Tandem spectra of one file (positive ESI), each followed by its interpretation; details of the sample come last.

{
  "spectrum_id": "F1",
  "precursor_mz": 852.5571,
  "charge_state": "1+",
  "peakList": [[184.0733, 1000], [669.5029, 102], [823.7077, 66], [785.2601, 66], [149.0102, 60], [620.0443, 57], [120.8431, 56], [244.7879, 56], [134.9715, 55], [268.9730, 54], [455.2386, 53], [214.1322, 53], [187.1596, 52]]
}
Best ion formula, uncertain: C43H83NO13P+. Another ion of the same compound would help confirm this. It comes off at 15.2 min.
Peak assignments: 455.2386 C20H40O9P+; 184.0733 C5H15NO4P+

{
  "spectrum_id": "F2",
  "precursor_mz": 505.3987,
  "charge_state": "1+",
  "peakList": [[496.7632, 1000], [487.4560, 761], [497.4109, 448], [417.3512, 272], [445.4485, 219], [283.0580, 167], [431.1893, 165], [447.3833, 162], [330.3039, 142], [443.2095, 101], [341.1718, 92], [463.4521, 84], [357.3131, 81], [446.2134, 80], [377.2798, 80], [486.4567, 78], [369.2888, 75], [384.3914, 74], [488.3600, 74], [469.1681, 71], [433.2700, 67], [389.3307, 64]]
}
Best ion formula, uncertain: C30H53N2O4+. This scan alone may not settle the call. Much of the strong signal is not assigned to this ion. It comes off at 15.2 min.

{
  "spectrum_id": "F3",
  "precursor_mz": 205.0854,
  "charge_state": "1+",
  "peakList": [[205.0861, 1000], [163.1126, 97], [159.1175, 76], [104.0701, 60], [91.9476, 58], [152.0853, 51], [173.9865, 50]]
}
Best ion formula, uncertain: C12H13O3+. This scan alone may not settle the call. It comes off at 15.3 min.

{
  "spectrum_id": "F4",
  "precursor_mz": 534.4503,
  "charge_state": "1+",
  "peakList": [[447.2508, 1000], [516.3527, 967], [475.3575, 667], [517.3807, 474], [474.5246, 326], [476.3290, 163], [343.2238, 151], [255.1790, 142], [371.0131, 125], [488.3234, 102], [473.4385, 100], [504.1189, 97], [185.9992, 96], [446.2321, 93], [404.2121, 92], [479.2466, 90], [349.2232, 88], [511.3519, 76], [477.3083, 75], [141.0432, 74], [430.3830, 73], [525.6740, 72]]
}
Best ion formula, uncertain: C33H60NO4+. This scan alone may not settle the call. Much of the strong signal is not assigned to this ion. It comes off at 15.2 min.

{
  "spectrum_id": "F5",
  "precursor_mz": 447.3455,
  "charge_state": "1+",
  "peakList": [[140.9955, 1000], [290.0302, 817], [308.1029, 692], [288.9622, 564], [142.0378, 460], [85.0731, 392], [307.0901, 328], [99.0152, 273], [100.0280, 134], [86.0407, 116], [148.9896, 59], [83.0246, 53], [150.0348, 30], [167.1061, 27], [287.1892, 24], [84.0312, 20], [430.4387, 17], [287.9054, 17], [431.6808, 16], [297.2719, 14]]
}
Best ion formula, uncertain: C28H47O4+. This scan alone may not settle the call. Much of the strong signal is not assigned to this ion. It comes off at 15.2 min.

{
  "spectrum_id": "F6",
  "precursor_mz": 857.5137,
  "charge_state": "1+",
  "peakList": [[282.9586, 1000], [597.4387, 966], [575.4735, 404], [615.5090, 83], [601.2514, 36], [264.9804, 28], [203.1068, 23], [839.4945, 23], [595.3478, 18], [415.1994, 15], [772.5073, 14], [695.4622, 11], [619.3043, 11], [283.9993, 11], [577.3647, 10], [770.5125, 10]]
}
Best ion formula, uncertain: C43H79NaO13P+. This scan alone may not settle the call. It comes off at 15.3 min.
Peak assignments: 597.4387 C36H63NaO3P+

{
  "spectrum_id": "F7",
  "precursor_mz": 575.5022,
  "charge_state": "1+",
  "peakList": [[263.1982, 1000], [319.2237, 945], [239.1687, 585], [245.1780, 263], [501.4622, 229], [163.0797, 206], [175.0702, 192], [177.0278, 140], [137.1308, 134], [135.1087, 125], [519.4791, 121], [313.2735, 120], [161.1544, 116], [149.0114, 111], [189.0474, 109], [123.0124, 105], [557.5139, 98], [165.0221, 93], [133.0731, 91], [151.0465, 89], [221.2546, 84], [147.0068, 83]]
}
Best ion formula, uncertain: C37H67O4+. This scan alone may not settle the call. It comes off at 15.2 min.

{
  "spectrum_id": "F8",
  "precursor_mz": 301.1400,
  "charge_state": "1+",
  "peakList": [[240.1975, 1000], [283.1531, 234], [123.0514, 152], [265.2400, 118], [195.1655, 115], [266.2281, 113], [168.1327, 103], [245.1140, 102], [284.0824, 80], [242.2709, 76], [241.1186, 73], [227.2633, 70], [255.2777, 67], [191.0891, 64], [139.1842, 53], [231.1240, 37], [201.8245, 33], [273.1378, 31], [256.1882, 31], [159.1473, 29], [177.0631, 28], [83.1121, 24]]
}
Ion formula C16H22NaO4+; adduct and structure open. Another ion of the same compound would help confirm this. It comes off at 15.2 min.

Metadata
Organism: Homo sapiens
Instrument: LTQ Velos ETD
Sample: material: blood plasma; clinical group: undiagnosed disease network participant (proband or relative); method: LC-MS/MS lipidomics positive mode
Project: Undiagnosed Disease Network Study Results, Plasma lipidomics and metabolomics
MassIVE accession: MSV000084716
